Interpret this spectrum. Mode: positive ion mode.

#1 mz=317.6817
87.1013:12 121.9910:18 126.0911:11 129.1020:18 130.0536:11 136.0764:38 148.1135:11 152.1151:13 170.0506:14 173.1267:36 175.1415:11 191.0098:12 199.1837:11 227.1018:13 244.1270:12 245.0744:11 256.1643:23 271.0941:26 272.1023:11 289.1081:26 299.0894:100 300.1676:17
No confident formula. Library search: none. RT 2.0 min.

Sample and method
Organism: Staphylococcus aureus
Mass spectrometer: maxis
Preparation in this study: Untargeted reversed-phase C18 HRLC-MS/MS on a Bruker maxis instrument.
Medium: CA-MHB
Data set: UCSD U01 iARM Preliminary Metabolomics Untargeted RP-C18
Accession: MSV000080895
